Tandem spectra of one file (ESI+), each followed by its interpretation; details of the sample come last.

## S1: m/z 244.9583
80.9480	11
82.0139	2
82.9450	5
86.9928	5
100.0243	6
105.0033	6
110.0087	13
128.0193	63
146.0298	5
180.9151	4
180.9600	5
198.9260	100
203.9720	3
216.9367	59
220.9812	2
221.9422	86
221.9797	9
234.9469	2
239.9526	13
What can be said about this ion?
Reads as inorganic or metal-containing ion. Retention time: 45 s.

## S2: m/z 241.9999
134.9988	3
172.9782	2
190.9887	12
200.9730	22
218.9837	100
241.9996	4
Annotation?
Reads as inorganic or metal-containing ion. Retention time: 45 s.

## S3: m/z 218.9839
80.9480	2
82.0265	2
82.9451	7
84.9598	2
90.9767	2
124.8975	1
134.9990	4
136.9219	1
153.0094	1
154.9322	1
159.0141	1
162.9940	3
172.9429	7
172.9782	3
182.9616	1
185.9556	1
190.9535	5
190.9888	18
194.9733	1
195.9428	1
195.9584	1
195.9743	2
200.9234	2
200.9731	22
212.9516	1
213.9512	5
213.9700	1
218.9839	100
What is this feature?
Reads as inorganic or metal-containing ion. Retention time: 46 s.

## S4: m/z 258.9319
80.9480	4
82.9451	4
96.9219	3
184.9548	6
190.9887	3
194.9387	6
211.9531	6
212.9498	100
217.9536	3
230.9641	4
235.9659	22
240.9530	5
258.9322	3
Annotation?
Reads as inorganic or metal-containing ion. Retention time: 48 s.

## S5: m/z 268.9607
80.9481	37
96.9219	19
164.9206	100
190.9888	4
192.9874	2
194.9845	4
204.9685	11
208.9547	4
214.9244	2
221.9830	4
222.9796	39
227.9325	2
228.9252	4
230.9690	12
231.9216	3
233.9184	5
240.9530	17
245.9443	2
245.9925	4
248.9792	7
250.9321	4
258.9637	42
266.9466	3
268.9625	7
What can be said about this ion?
Reads as inorganic or metal-containing ion. Retention time: 48 s.

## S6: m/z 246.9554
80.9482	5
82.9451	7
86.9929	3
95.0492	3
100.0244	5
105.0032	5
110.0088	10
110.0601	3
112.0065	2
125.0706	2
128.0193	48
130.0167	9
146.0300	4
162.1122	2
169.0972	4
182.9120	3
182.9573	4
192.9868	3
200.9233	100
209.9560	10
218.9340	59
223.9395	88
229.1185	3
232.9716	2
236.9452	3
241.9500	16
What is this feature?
Reads as inorganic or metal-containing ion. Retention time: 51 s.

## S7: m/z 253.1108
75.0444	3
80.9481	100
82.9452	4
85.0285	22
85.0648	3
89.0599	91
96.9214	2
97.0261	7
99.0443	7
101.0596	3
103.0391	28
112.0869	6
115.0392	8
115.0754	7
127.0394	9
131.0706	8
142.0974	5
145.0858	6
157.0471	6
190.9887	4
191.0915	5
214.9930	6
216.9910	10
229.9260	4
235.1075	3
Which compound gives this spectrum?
Low-mass fragments fit 145.0858 C7H13O3+, 142.0974 C6H12N3O+, 131.0706 C6H11O3+, 115.0754 C6H11O2+, 112.0869 C5H10N3+, 103.0391 C4H7O3+, 89.0599 C4H9O2+. Commonly read as 89.0599 (polyethylene glycol unit), though other structures fit. Retention time: 56 s.

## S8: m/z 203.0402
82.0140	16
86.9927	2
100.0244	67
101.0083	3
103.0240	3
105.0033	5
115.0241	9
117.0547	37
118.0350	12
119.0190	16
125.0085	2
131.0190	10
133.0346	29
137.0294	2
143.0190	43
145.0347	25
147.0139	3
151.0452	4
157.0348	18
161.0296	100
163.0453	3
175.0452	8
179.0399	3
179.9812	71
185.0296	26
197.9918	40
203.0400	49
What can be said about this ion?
Mass differences fit H2O to 185.0296, C2H2O to 161.0296, CH2O2 to 157.0348, C2H4O2 to 143.0190. Retention time: 58 s.

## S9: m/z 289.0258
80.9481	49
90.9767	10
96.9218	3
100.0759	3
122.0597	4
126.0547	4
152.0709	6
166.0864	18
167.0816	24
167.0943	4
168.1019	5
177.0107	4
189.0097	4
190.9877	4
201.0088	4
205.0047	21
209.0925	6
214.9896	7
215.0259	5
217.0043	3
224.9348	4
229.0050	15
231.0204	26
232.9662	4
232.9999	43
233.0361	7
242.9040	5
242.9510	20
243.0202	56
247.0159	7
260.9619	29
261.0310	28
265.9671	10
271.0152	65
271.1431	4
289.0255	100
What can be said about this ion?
Mass differences fit H2O to 271.0152, CO to 261.0310, CH2O2 to 243.0202, C2H4O2 to 229.0050. Retention time: 58 s.

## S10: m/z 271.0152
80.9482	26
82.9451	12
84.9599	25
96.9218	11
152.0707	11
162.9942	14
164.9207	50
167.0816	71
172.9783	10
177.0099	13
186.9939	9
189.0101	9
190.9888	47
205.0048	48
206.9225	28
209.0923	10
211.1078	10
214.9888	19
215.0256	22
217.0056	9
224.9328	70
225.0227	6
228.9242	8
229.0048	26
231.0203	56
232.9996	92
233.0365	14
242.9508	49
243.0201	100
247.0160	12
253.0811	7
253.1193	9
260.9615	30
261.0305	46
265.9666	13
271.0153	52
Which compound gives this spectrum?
Mass differences fit CO to 243.0201, C2H2O to 229.0048. Retention time: 58 s.

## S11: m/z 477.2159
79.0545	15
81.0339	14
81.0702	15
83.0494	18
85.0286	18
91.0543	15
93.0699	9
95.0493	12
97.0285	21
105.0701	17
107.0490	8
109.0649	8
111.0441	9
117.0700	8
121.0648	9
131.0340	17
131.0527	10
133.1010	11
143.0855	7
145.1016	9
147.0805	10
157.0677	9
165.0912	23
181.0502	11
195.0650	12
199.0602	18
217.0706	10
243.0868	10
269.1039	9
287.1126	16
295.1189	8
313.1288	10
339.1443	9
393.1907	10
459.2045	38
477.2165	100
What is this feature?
Mass differences fit H2O to 459.2045. Low-mass fragments fit 165.0912 C10H13O2+, 145.1016 C11H13+, 143.0855 C11H11+, 133.1010 C10H13+, 131.0340 C5H7O4+, 121.0648 C8H9O+, 117.0700 C9H9+, 111.0441 C6H7O2+, 109.0649 C7H9O+, 107.0490 C7H7O+, 105.0701 C8H9+, 97.0285 C5H5O2+, 95.0493 C6H7O+, 93.0699 C7H9+, 91.0543 C7H7+, 85.0286 C4H5O2+, 83.0494 C5H7O+, 81.0702 C6H9+, 81.0339 C5H5O+, 79.0545 C6H7+. Commonly read as 91.0543 (benzyl or tropylium), though other structures fit. Formula candidates: C22H37O9S+, score 0.18. Retention time: 59 s.

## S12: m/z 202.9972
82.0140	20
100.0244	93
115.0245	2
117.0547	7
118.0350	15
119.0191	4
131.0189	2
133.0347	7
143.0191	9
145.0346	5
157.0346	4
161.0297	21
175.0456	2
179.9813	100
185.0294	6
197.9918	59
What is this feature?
Reads as magnesium adduct ion (MgC4H7N2O4S+). Retention time: 59 s.

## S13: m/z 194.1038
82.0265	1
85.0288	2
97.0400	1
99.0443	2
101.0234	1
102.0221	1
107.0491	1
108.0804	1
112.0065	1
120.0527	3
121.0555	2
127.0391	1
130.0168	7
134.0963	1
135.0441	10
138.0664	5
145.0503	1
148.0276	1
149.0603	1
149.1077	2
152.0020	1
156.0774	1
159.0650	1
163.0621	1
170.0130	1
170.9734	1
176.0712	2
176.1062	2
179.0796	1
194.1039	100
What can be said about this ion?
Low-mass fragments fit 149.1077 C9H13N2+, 138.0664 C6H8N3O+, 134.0963 C9H12N+, 97.0400 C4H5N2O+. Retention time: 60 s.

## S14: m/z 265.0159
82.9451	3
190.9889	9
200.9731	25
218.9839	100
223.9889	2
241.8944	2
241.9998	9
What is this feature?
Reads as metal adduct ion. Retention time: 60 s.

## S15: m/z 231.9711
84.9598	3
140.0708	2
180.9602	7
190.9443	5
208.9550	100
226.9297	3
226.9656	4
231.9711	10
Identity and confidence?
Reads as inorganic or metal-containing ion. Retention time: 61 s.

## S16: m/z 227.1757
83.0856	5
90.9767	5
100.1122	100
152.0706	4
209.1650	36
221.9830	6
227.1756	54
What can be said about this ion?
Tentatively 1,8-diazacyclotetradecane-2,7-dione, O=C1CCCCC(=O)NCCCCCCN1 (C12H22N2O2, [M+H]+). Retention time: 61 s.
Possible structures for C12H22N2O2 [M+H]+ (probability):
- 1,8-diazacyclotetradecane-2,7-dione, O=C1CCCCC(=O)NCCCCCCN1: 64%
- not listed: 36%
Assigned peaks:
- 83.0856 C6H11+
- 100.1122 C6H14N+
- 209.1650 C12H21N2O+ (loss of H2O)
- 227.1756 C12H23N2O2+ (precursor)

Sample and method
Source given for the study: environmental samples
Instrument: Q Exactive
Setting: coral reef
Material: reef water dissolved organic matter
Title: Moorea2021 Diel PearlJam Recharge
